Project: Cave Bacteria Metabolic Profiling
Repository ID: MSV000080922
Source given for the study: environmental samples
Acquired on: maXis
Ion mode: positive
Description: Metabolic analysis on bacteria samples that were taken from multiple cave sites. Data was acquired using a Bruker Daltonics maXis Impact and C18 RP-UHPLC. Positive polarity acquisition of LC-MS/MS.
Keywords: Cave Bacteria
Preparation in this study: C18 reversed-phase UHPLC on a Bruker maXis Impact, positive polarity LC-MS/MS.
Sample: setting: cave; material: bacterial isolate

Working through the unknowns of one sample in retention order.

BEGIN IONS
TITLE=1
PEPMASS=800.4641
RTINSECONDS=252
110.071 15 C5H8N3+
183.149 26 C10H19N2O+
211.144 36 C11H19N2O2+
212.147 8
229.154 23 C11H21N2O3+
244.127 10
326.207 20
334.187 12
362.181 100
363.183 23
447.269 24
475.265 79
476.269 24
498.327 9
572.315 10
685.401 32
686.403 16
800.465 51 C40H62N7O10+ precursor
END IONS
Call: Likely formula C40H61N7O10 ([M+H]+, ion C40H62N7O10+). This scan alone may not settle the call. Confidence 0.76.

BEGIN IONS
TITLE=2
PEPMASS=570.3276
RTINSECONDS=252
120.081 54 C8H10N+
171.149 52 C9H19N2O+
183.148 47 C10H19N2O+
185.164 52 C10H21N2O+
199.107 49 C9H15N2O3+
211.144 50 C11H19N2O2+
213.159 35 C11H21N2O2+
217.133 57 C13H17N2O+
227.103 47 C10H15N2O4+
229.154 56 C11H21N2O3+
244.129 36 C10H18N3O4+
245.115 100
263.137 57
342.181 82
358.204 44
360.192 60
455.264 55 C25H35N4O4+
472.291 36 C25H38N5O4+ (C5H6O2 lost)
END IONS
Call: Likely formula C30H43N5O6 ([M+H]+, ion C30H44N5O6+). Likely class: Polypeptides. This scan alone may not settle the call. Confidence 0.89.
Possible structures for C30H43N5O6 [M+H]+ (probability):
- CC(C)CC(N)C(=O)N1CCCC1C(=O)N1CCCC1C(=O)N1CCCC1C(=O)NC(Cc1ccccc1)C(=O)O (0.19)
- CCC(C)C(NC(=O)C1CCCN1)C(=O)N1CCCC1C(=O)N1CCCC1C(=O)NC(Cc1ccccc1)C(=O)O (in silico) (0.04)
- something else (0.77)

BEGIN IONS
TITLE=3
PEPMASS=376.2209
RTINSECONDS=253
106.066 35 C7H8N+
107.069 4
110.071 7 C5H8N3+
116.069 5 C5H10NO2+
118.065 28 C8H8N+
119.067 7
145.102 6 C11H13+
174.127 100 C12H16N+
175.131 10
217.133 40 C13H17N2O+
231.148 23 C14H19N2O+
232.153 4
240.141 4
247.152 6
259.143 4 C15H19N2O2+
263.139 62 C14H19N2O3+
264.140 5
376.221 7 C20H30N3O4+ precursor
END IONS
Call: Best ion formula, uncertain: C20H30N3O4+. This scan alone may not settle the call. Confidence 0.85.
